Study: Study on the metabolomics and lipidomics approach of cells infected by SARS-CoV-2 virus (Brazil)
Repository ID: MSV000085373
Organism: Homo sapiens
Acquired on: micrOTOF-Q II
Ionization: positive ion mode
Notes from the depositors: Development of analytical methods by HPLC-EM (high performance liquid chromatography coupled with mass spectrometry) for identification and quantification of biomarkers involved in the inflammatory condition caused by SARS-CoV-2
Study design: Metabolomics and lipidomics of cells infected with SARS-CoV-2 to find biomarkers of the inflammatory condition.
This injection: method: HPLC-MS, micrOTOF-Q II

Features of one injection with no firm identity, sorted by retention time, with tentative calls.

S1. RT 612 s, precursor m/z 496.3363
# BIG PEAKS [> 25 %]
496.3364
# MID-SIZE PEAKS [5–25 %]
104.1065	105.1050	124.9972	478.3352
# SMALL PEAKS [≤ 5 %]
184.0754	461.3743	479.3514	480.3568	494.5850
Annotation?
Ion formula C24H51NO7P+; adduct and structure open.

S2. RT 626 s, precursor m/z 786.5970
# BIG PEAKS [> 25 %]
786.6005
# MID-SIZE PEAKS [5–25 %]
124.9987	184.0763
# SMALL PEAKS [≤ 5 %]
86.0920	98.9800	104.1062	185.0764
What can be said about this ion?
Ion formula C44H85NO8P+; adduct and structure open.

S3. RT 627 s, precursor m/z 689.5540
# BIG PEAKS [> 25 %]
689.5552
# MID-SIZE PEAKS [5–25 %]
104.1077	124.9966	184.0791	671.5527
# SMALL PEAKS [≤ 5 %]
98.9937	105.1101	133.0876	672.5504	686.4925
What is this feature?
Best ion formula, uncertain: C38H78N2O6P+.

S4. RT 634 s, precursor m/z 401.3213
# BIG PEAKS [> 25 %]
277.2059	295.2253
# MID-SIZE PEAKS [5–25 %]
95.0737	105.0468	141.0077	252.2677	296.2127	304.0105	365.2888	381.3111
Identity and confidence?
Formula: undetermined. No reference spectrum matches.

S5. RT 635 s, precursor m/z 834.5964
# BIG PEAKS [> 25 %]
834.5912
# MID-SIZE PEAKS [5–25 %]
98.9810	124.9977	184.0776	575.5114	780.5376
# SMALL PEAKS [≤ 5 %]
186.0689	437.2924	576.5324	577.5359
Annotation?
Best ion formula, uncertain: C48H85NO8P+.

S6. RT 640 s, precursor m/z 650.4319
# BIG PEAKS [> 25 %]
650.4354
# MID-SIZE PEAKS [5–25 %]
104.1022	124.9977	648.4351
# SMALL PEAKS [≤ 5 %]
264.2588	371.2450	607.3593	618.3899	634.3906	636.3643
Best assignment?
Best ion formula, uncertain: C33H65NO9P+. This scan alone may not settle the call.

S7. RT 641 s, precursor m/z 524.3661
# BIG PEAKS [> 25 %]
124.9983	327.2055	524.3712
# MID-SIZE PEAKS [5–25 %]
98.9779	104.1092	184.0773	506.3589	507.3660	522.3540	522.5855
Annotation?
Ion formula C26H55NO7P+; adduct and structure open.

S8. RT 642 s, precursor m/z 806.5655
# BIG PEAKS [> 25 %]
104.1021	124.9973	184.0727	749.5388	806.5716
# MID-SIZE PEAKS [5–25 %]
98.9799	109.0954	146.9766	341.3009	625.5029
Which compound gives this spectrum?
Best ion formula, uncertain: C46H81NO8P+.

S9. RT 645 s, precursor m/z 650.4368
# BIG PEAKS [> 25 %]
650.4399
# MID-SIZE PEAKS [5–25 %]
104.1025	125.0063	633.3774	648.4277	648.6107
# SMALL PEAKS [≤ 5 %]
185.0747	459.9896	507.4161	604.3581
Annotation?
Best ion formula, uncertain: C33H65NO9P+. This scan alone may not settle the call.

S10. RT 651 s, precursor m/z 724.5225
# BIG PEAKS [> 25 %]
361.2774 [C26H35N+•]	364.2644 [C25H34NO+]	583.5023 [C39H67O3+ loss of C2H8NO4P]
# MID-SIZE PEAKS [5–25 %]
359.2515	362.2696 [C22H36NO3+]	365.2650	584.5117 [C35H71NO3P+ loss of C6H4O4]	585.5215 [C39H69O3+ loss of C2H6NO4P]	721.5862	724.5280 [C41H75NO7P+ precursor]
Which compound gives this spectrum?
Likely formula C41H74NO7P ([M+H]+, ion C41H75NO7P+). Likely class: Glycerophospholipids. Confidence 0.99.

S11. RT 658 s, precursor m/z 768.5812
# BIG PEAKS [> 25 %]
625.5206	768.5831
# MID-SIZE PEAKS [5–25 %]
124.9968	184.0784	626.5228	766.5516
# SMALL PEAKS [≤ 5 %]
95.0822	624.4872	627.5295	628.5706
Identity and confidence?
Best ion formula, uncertain: C42H84NNaO7P+.

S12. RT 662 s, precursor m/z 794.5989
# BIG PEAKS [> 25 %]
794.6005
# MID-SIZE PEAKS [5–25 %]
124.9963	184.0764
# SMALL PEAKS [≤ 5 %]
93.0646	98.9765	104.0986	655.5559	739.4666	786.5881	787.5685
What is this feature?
Best ion formula, uncertain: C46H85NO7P+.

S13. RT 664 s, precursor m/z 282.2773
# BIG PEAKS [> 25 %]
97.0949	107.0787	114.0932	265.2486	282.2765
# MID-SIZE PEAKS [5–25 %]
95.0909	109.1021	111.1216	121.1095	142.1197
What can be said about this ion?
Likely formula C18H35NO ([M+H]+, ion C18H36NO+). Some main peaks are unassigned, so the spectrum may be mixed.

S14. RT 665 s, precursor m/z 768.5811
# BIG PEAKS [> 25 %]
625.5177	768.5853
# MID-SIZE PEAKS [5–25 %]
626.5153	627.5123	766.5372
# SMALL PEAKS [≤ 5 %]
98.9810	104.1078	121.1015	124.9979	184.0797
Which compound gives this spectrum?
By mass alone: 121.1015 C9H13+. Formula: undetermined. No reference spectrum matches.

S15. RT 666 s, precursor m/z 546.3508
# BIG PEAKS [> 25 %]
104.1056 [C5H14NO+]	487.2765 [C23H45NaO7P+ loss of C3H9N]	546.3481 [C26H54NNaO7P+ precursor]
# MID-SIZE PEAKS [5–25 %]
105.1046	488.2825	489.2868	530.5228
# SMALL PEAKS [≤ 5 %]
341.2960	431.2928	469.2696
What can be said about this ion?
Probably LPC 18:0, C26H54NO7P, as [M+Na]+. Confidence 0.87.
